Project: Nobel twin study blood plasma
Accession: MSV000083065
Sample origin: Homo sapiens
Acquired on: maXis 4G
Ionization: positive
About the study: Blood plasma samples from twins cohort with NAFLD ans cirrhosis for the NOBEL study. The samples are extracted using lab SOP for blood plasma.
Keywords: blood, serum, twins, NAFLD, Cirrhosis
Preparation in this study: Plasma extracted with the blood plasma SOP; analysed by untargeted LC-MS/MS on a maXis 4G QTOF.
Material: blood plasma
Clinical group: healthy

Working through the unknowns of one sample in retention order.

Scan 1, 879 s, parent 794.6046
high	184.074 [C5H15NO4P+]	794.607 [precursor]
mid	86.097 [C5H12N+]	125.000 [C2H6O4P+]	146.982	790.568	791.573
low	185.076	725.560	792.584
Tentative composition C46H85NO7P+. Class: Glycerophospholipids. (p = 0.63)

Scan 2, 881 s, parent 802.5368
high	146.982 [C2H5NaO4P+]	184.073	802.540 [precursor]
mid	86.097	125.000	619.470
low	185.077	597.489	620.479	743.462
Tentative composition C44H78NNaO8P+. (p = 0.87)

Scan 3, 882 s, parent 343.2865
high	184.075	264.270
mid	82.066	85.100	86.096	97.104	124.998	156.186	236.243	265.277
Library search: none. No confident formula. Small ions: 86.096 C5H12N+, 82.066 C5H8N+.

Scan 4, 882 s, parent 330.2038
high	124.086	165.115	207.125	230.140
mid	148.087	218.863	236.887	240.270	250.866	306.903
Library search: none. No confident formula.

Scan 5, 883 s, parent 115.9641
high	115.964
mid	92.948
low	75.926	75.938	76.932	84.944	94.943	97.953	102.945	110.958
Reads as inorganic or metal-containing ion. (p = 0.80)

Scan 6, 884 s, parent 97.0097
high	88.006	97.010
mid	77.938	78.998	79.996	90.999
The ion is C2H3F2O2+. A better scan would help confirm this.

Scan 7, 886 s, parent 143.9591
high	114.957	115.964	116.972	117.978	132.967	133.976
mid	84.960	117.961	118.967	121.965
Reads as inorganic or metal-containing ion. (p = 0.80)

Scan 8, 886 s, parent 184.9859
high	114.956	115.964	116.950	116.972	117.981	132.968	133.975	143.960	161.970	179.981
Reads as inorganic or metal-containing ion. (p = 0.80)

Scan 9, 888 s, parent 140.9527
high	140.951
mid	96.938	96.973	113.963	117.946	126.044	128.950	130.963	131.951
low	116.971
Reads as inorganic or metal-containing ion. (p = 0.65)

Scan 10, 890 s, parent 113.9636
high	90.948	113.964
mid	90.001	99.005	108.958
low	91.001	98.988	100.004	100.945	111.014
Reads as inorganic or metal-containing ion. (p = 0.80)

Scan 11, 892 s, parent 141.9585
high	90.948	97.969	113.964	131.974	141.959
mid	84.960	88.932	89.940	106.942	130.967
Reads as inorganic or metal-containing ion. (p = 0.80)

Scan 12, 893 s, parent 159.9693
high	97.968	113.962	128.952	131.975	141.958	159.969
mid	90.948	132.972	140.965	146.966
Reads as inorganic or metal-containing ion. (p = 0.65)

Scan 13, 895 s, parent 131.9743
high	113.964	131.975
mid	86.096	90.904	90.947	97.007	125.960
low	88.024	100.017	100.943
Reads as inorganic or metal-containing ion. (p = 0.80)

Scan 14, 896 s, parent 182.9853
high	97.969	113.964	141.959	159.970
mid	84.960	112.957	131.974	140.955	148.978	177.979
Reads as inorganic or metal-containing ion. (p = 0.80)

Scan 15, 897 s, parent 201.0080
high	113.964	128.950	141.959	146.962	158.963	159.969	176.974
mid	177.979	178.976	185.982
Reads as inorganic or metal-containing ion. (p = 0.80)

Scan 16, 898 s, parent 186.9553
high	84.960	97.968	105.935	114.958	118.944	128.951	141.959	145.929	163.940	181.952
Reads as inorganic or metal-containing ion. (p = 0.80)

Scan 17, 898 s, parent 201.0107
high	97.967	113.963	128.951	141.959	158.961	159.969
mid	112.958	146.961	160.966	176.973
Reads as inorganic or metal-containing ion. (p = 0.80)

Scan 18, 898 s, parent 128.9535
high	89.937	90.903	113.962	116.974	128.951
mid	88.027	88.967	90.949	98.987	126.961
Reads as inorganic or metal-containing ion. (p = 0.65)

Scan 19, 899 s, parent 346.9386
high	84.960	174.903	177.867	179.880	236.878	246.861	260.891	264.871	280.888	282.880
Reads as inorganic or metal-containing ion. (p = 0.65)

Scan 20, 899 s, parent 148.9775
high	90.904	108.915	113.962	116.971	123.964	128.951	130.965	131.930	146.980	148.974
Reads as inorganic or metal-containing ion. (p = 0.65)

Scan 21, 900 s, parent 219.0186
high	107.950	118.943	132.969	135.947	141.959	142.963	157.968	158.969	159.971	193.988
Reads as inorganic or metal-containing ion. (p = 0.65)

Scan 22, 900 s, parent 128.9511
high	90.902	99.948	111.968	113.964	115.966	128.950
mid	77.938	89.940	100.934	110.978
Reads as inorganic or metal-containing ion. (p = 0.65)

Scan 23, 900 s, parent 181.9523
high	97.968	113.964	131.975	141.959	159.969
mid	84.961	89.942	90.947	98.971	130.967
Reads as inorganic or metal-containing ion. (p = 0.80)

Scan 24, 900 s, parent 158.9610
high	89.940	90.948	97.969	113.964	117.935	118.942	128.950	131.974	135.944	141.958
Reads as inorganic or metal-containing ion. (p = 0.65)

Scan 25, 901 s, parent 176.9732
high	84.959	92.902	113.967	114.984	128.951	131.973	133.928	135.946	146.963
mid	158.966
Reads as inorganic or metal-containing ion. (p = 0.65)

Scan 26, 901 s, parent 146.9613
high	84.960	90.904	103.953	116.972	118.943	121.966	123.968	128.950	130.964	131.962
Reads as inorganic or metal-containing ion. (p = 0.65)

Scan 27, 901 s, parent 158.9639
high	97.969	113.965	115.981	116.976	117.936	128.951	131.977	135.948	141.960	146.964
Reads as inorganic or metal-containing ion. (p = 0.80)
